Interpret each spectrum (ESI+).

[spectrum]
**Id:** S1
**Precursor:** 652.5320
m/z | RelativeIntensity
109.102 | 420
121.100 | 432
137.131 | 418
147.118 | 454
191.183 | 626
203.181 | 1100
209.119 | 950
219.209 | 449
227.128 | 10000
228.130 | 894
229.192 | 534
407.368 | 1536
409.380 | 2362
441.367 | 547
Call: Likely formula C42H66O4 ([M+NH4]+, ion C42H70NO4+). A better scan would help confirm this. RT = 19.1 min.
Peak assignments: 407.368 = C30H47+ | 227.128 = C12H19O4+ | 219.209 = C16H27+ | 147.118 = C11H15+ | 109.102 = C8H13+

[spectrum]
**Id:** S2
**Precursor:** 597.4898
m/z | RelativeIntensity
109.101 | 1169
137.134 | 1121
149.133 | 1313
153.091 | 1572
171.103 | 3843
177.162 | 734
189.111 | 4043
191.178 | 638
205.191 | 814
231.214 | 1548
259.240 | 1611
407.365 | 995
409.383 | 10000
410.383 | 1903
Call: Ion formula probably C39H65O4+. RT = 19.1 min.
Peak assignments: 409.383 = C30H49+ (C9H16O4 lost) | 407.365 = C30H47+ (C9H18O4 lost) | 189.111 = C9H17O4+ | 153.091 = C9H13O2+ | 109.101 = C8H13+

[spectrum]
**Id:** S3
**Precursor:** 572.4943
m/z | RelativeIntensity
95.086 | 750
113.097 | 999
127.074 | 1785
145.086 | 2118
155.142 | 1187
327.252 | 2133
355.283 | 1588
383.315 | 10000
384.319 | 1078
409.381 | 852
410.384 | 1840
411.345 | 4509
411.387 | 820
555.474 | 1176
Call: Likely formula C33H62O6 ([M+NH4]+, ion C33H66NO6+). Likely class: Glycerolipids. A better scan would help confirm this. RT = 19.1 min.
Peak assignments: 411.345 = C25H47O4+ (C8H19NO2 lost) | 409.381 = C30H49+ (C3H17NO6 lost) | 383.315 = C23H43O4+ (C10H23NO2 lost) | 355.283 = C21H39O4+ | 327.252 = C19H35O4+ | 145.086 = C7H13O3+ | 113.097 = C7H13O+ | 95.086 = C7H11+

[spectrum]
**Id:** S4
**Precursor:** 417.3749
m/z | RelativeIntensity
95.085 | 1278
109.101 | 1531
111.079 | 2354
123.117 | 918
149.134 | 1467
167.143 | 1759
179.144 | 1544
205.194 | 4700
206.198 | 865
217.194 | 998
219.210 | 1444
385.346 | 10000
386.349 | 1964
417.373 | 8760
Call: Likely formula C28H48O2 ([M+H]+, ion C28H49O2+). RT = 19.2 min.
Peak assignments: 417.373 = C28H49O2+ (precursor) | 385.346 = C27H45O+ (CH4O lost) | 219.210 = C16H27+ (C12H22O2 lost) | 217.194 = C16H25+ | 205.194 = C15H25+ | 167.143 = C11H19O+ | 111.079 = C7H11O+ | 109.101 = C8H13+ | 95.085 = C7H11+

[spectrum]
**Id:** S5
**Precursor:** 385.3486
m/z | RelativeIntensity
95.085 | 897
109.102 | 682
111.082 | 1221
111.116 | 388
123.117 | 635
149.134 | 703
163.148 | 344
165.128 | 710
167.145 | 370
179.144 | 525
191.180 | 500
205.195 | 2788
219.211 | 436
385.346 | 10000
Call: Likely formula C27H44O ([M+H]+, ion C27H45O+). RT = 19.2 min.
Peak assignments: 385.346 = C27H45O+ (precursor) | 219.211 = C16H27+ (C11H18O lost) | 205.195 = C15H25+ (C12H20O lost) | 179.144 = C12H19O+ | 165.128 = C11H17O+ | 111.116 = C8H15+ | 109.102 = C8H13+ | 95.085 = C7H11+

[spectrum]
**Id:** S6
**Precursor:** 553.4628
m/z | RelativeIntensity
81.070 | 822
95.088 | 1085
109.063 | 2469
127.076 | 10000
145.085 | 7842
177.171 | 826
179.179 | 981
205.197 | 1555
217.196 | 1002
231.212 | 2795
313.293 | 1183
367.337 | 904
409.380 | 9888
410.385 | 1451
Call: [M+Na]+ of C35H62O3; a weak lead is Irganox 1076, CCCCCCCCCCCCCCCCCCOC(=O)CCc1cc(C(C)(C)C)c(O)c(C(C)(C)C)c1 or something close to it. Likely class: Fatty Acyls. This ion alone may not settle the call. RT = 19.2 min.
Peak assignments: 367.337 = C27H43+ (C8H19NaO3 lost) | 217.196 = C16H25+ | 179.179 = C13H23+ | 145.085 = C7H13O3+ | 127.076 = C7H11O2+ | 109.063 = C5H10NaO+ | 81.070 = C6H9+

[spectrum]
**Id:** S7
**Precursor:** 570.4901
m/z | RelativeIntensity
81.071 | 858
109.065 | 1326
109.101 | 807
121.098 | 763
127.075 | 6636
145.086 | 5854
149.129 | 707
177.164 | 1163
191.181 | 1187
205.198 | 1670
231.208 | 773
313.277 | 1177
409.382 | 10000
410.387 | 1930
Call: Ion formula probably C37H64NO3+. RT = 19.2 min.
Peak assignments: 409.382 = C30H49+ (C7H15NO3 lost) | 313.277 = C22H35N+• | 177.164 = C13H21+ | 145.086 = C7H13O3+ | 127.075 = C7H11O2+ | 109.101 = C8H13+ | 109.065 = C7H9O+

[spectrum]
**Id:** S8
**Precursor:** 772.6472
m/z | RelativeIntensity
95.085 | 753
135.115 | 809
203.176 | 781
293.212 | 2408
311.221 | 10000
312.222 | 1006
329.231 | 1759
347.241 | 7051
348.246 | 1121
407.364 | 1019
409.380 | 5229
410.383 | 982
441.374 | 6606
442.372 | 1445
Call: Ion formula probably C48H86NO6+. RT = 19.2 min.
Peak assignments: 441.374 = C30H49O2+ | 347.241 = C18H35O6+ | 329.231 = C18H33O5+ | 311.221 = C18H31O4+ | 293.212 = C18H29O3+ | 95.085 = C7H11+

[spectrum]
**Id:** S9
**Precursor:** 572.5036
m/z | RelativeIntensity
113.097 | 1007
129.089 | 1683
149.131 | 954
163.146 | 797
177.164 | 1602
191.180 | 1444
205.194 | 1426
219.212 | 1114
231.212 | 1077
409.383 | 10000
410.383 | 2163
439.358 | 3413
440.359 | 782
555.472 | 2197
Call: Precursor loses NH3 to 555.472. Formula: undetermined. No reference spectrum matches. RT = 19.2 min

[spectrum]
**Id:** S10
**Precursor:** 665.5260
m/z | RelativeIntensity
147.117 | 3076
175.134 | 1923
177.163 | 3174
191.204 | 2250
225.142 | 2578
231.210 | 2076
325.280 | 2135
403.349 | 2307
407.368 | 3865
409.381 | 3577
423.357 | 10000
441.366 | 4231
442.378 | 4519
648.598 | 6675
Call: Ion formula probably C42H69N2O4+. This ion alone may not settle the call. RT = 19.2 min.
Peak assignments: 441.366 = C25H49N2O4+ | 423.357 = C25H47N2O3+ | 407.368 = C30H47+ | 231.210 = C17H27+ | 177.163 = C13H21+ | 147.117 = C11H15+

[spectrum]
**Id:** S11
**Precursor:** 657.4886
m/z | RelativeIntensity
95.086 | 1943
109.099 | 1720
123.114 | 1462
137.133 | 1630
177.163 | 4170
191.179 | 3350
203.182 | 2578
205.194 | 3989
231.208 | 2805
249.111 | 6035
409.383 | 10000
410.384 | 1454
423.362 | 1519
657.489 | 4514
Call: Ion formula probably C44H65O4+. RT = 19.3 min.
Peak assignments: 657.489 = C44H65O4+ (precursor) | 423.362 = C30H47O+ | 409.383 = C30H49+ | 249.111 = C14H17O4+ | 205.194 = C15H25+ | 177.163 = C13H21+ | 137.133 = C10H17+ | 95.086 = C7H11+

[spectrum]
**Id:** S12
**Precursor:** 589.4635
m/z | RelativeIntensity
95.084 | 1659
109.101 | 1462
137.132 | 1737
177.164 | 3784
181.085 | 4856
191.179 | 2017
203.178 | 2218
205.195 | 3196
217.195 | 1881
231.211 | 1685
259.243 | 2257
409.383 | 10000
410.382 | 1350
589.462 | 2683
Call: Likely formula C38H62O3 ([M+Na]+, ion C38H62NaO3+). This ion alone may not settle the call. RT = 19.3 min.
Peak assignments: 589.462 = C38H62NaO3+ (precursor) | 409.383 = C30H49+ (C8H13NaO3 lost) | 259.243 = C19H31+ | 231.211 = C17H27+ | 217.195 = C16H25+ | 205.195 = C15H25+ | 181.085 = C8H14NaO3+ | 177.164 = C13H21+ | 137.132 = C10H17+ | 109.101 = C8H13+

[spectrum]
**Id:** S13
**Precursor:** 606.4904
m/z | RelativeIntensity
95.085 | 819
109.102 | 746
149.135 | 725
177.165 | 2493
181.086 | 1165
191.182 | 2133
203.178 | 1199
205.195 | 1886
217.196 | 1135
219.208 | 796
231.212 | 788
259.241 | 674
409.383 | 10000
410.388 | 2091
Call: Likely formula C40H60O3 ([M+NH4]+, ion C40H64NO3+). Likely class: Prenol lipids. RT = 19.3 min.
Peak assignments: 409.383 = C30H49+ (C10H15NO3 lost) | 259.241 = C19H31+ | 231.212 = C17H27+ | 205.195 = C15H25+ | 181.086 = C10H13O3+ | 177.165 = C13H21+ | 109.102 = C8H13+ | 95.085 = C7H11+

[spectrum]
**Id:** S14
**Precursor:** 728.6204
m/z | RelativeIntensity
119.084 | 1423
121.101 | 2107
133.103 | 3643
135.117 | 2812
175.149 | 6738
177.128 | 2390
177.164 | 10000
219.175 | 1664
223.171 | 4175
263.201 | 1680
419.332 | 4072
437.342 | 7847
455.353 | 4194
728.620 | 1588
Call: Ion formula probably C46H82NO5+. RT = 19.3 min.
Peak assignments: 728.620 = C46H82NO5+ (precursor) | 455.353 = C30H47O3+ | 263.201 = C17H27O2+ | 219.175 = C15H23O+ | 177.164 = C13H21+ | 177.128 = C12H17O+

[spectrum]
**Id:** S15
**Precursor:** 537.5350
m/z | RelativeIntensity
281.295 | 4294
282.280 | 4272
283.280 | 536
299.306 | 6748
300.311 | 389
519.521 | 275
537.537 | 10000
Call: [M+H]+ of C34H68N2O2; a weak lead is N-[2-(hexadecanoylamino)ethyl]hexadecanamide, CCCCCCCCCCCCCCCC(=O)NCCNC(=O)CCCCCCCCCCCCCCC or something close to it. Likely class: Fatty Acyls. RT = 19.3 min.
Candidates for C34H68N2O2 [M+H]+, with the chance of each: N-[2-(hexadecanoylamino)ethyl]hexadecanamide, CCCCCCCCCCCCCCCC(=O)NCCNC(=O)CCCCCCCCCCCCCCC, p=0.64 | other, p=0.36
Peak assignments: 537.537 = C34H69N2O2+ (precursor) | 299.306 = C18H39N2O+ | 282.280 = C18H36NO+ | 281.295 = C18H37N2+

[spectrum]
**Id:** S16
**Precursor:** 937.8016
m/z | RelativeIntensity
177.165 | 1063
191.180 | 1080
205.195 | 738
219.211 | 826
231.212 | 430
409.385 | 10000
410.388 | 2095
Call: Ion formula probably C64H105O4+. RT = 19.3 min.
Candidates for C32H52O2 [2M+H]+, with the chance of each: CC(=O)OC1CCC2(C)C(CCC3(C)C2CC=C2C4C(C)C(C)CCC4(C)CCC23C)C1(C)C, p=0.09 | beta-amyrin acetate, CC(=O)OC1CCC2(C)C(CCC3(C)C2CC=C2C4CC(C)(C)CCC4(C)CCC23C)C1(C)C, p=0.06 | other, p=0.85
Peak assignments: 409.385 = C30H49+ | 231.212 = C17H27+ | 219.211 = C16H27+ | 205.195 = C15H25+ | 177.165 = C13H21+

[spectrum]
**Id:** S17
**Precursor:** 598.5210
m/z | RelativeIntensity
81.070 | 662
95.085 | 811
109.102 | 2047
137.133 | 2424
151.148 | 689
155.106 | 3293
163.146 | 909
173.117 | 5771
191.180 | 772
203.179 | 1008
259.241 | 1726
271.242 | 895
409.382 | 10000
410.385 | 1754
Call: Likely formula C39H64O3 ([M+NH4]+, ion C39H68NO3+). RT = 19.4 min.
Peak assignments: 409.382 = C30H49+ (C9H19NO3 lost) | 271.242 = C20H31+ | 259.241 = C19H31+ | 173.117 = C9H17O3+ | 155.106 = C9H15O2+ | 151.148 = C11H19+ | 137.133 = C10H17+ | 109.102 = C8H13+ | 95.085 = C7H11+ | 81.070 = C6H9+

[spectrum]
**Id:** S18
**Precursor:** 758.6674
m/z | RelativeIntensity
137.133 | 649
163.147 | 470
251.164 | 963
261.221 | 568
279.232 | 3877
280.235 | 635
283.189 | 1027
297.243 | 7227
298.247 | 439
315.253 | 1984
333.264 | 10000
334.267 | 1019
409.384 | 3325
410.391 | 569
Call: Tentative formulas, best first: C48H88NO5+ 0.77. Top candidate: [M+NH4]+ of C48H84O5. Assuming C48H88NO5+: fragment formulas: 409.384 C30H49+, 333.264 C18H37O5+, 315.253 C18H35O4+, 297.243 C18H33O3+, 283.189 C16H27O4+, 279.232 C18H31O2+, 261.221 C18H29O+, 251.164 C15H23O3+, 137.133 C10H17+. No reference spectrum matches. RT = 19.4 min

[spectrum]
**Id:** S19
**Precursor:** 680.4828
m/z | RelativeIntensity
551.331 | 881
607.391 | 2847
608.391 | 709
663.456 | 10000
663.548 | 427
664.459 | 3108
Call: [M+NH4]+ of C42H63O4P, probably Tris(2,4-di-tert-butylphenyl)phosphate, CC(C)(C)c1ccc(OP(=O)(Oc2ccc(C(C)(C)C)cc2C(C)(C)C)Oc2ccc(C(C)(C)C)cc2C(C)(C)C)c(C(C)(C)C)c1. Likely class: Organic phosphoric acids and derivatives. A better scan would help confirm this. RT = 19.4 min.
Candidates for C42H63O4P [M+NH4]+, with the chance of each: Tris(2,4-di-tert-butylphenyl)phosphate, CC(C)(C)c1ccc(OP(=O)(Oc2ccc(C(C)(C)C)cc2C(C)(C)C)Oc2ccc(C(C)(C)C)cc2C(C)(C)C)c(C(C)(C)C)c1, p=0.73 | other, p=0.27
Peak assignments: 663.456 = C42H64O4P+ (NH3 lost) | 607.391 = C38H56O4P+ (C4H11N lost) | 551.331 = C34H48O4P+ (C8H19N lost)

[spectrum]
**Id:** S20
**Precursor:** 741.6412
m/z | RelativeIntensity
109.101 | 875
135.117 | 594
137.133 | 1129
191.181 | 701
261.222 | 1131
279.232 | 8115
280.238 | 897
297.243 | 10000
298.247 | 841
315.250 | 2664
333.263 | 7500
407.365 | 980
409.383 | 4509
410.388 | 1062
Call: Ion formula probably C48H85O5+. RT = 19.4 min.
Peak assignments: 409.383 = C30H49+ | 407.365 = C30H47+ | 333.263 = C18H37O5+ | 297.243 = C18H33O3+ | 279.232 = C18H31O2+ | 261.222 = C18H29O+ | 137.133 = C10H17+ | 109.101 = C8H13+

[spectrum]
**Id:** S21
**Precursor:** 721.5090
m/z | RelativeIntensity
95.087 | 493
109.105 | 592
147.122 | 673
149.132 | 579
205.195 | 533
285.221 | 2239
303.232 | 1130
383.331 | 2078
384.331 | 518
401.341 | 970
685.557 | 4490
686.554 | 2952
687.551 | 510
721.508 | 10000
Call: Ion formula probably C44H70N2O4P+. This ion alone may not settle the call. RT = 19.4 min

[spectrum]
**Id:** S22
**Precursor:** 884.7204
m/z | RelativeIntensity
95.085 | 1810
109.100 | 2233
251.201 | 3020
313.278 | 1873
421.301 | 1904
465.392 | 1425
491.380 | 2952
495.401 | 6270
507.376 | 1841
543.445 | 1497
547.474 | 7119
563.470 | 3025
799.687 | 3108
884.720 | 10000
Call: Low-mass fragments fit 109.100 C8H13+. Formula: undetermined. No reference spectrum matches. RT = 19.5 min

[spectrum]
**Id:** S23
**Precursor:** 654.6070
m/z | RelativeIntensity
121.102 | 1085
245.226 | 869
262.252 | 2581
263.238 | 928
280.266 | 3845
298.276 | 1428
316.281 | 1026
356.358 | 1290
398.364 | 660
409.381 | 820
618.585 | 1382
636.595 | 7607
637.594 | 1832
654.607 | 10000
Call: Likely formula C40H79NO5 ([M+H]+, ion C40H80NO5+). A better scan would help confirm this. RT = 19.5 min.
Peak assignments: 654.607 = C40H80NO5+ (precursor) | 636.595 = C40H78NO4+ (H2O lost) | 618.585 = C40H76NO3+ (2 H2O lost) | 398.364 = C24H48NO3+ | 263.238 = C18H31O+ | 262.252 = C18H32N+ | 245.226 = C18H29+

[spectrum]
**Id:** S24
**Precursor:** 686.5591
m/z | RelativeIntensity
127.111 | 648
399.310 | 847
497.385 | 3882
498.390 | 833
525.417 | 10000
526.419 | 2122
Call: Ion formula probably C39H76NO8+. RT = 19.5 min.
Peak assignments: 525.417 = C31H57O6+ (C8H19NO2 lost) | 497.385 = C29H53O6+ (C10H23NO2 lost) | 399.310 = C23H43O5+ | 127.111 = C8H15O+

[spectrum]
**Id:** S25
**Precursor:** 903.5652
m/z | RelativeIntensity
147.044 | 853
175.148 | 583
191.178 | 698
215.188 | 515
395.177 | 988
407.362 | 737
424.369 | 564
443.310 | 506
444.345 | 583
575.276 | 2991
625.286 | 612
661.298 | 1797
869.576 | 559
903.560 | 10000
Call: Precursor loses H2S to 869.576. Formula: undetermined. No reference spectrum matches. RT = 19.5 min

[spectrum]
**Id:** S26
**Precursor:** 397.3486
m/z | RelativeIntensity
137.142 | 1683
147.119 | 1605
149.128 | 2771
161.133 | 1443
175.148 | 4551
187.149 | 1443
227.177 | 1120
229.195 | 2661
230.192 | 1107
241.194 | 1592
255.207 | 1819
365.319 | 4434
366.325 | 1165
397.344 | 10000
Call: Ion formula C28H45O+; adduct and structure open. RT = 19.5 min

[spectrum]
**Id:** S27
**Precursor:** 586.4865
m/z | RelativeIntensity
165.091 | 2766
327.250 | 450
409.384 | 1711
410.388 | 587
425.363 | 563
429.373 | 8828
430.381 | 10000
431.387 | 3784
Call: Tentative formulas, best first: C37H64NO4+ 0.69. Assuming C37H64NO4+: main product ions: 429.373 C29H49O2+, 425.363 C26H49O4+, 409.384 C30H49+, 165.091 C10H13O2+. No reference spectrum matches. RT = 19.5 min

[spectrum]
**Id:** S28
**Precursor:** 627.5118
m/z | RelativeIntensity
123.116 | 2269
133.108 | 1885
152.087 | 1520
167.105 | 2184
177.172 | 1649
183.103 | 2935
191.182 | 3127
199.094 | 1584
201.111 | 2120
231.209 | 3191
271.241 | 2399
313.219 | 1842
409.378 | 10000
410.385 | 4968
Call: Formula: undetermined. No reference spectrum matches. RT = 19.6 min

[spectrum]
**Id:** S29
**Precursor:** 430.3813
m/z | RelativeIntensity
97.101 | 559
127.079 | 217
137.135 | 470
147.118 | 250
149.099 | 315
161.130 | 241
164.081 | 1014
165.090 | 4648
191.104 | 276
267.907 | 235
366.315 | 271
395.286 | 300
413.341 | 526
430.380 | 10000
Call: Low-mass fragments fit 97.101 C7H13+. Tentative formulas, best first: C27H48N3O+ 0.11. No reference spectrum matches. RT = 19.6 min

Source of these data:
Source given for the study: eudicotyledons
Mass spectrometer: Maxis II q-TOF
Preparation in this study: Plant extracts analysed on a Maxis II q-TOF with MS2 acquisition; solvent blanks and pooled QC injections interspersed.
Title: Various plant parts
